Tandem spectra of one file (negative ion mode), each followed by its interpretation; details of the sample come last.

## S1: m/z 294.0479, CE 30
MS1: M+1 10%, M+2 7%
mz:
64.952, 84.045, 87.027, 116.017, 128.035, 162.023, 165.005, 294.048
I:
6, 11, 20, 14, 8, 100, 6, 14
Tentative formulas, best first: C10H16NO5S2- (83% of fragment height). tR 7.3 min.

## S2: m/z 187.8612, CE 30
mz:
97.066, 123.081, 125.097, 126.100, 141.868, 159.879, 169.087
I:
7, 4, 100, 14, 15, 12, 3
Reads as inorganic or metal-containing ion. A better scan would help confirm this. The spectrum may be mixed. tR 8.2 min.

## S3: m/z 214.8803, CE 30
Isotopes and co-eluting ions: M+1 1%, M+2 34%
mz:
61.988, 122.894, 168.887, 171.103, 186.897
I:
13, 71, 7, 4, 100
Reads as inorganic or metal-containing ion. tR 7.6 min.

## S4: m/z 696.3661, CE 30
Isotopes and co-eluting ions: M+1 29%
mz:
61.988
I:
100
Tentative formulas, best first: C41H50N3O7- (70% of fragment height). tR 7.4 min.

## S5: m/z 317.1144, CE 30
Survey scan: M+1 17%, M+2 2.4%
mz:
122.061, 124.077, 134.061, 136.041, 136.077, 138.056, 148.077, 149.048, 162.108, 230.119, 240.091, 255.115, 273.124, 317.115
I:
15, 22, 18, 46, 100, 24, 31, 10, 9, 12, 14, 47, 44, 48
Tentatively C=CC1=C(C)C(O)(C=C2NC(=O)C(CCC(=O)O)=C2C)NC1=O or a related isomer (C16H18N2O5, [M-H]-). tR 7.6 min.
Fragment ions: 317.115: C16H17N2O5- (precursor); 273.124: C15H17N2O3-; 255.115: C15H15N2O2-; 240.091: C14H12N2O2-•; 230.119: C14H16NO2-; 149.048: C8H7NO2-•; 148.077: C9H10NO-; 138.056: C7H8NO2-; 136.077: C8H10NO-; 136.041: C7H6NO2-; 134.061: C8H8NO-; 124.077: C7H10NO-; 122.061: C7H8NO-
Structure candidates for C16H18N2O5 [M-H]-, most likely first: 0.16 C=CC1=C(C)C(=O)NC1(O)C=C1NC(=O)C(CCC(=O)O)=C1C; 0.11 C=CC1=C(C)C(O)(C=C2NC(=O)C(CCC(=O)O)=C2C)NC1=O; 0.05 C=CC1=C(C)C(=CC2(O)NC(=O)C(CCC(=O)O)=C2C)NC1=O; 0.68 none of these

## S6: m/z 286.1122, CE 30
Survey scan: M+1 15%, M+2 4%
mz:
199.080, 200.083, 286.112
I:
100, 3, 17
Ion C13H20NO4S-, likely [M-H]- of C13H21NO4S; structure open. tR 7.9 min.
Fragment ions: 286.112: C13H20NO4S- (precursor); 199.080: C10H15O2S-

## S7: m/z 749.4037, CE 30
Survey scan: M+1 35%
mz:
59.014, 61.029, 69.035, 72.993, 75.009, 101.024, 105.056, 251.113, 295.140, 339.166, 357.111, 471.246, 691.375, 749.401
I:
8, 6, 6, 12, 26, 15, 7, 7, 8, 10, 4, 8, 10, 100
Tentative formulas, best first: C34H63N4O10P2- (86% of fragment height). tR 8.0 min.

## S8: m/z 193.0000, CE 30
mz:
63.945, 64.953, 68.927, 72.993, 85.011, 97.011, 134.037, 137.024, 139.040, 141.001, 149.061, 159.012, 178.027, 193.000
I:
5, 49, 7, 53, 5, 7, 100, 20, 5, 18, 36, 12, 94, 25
No confident match or formula. The spectrum may be mixed. tR 7.2 min.

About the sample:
MS platform: Thermo Scientific Q Exactive Plus
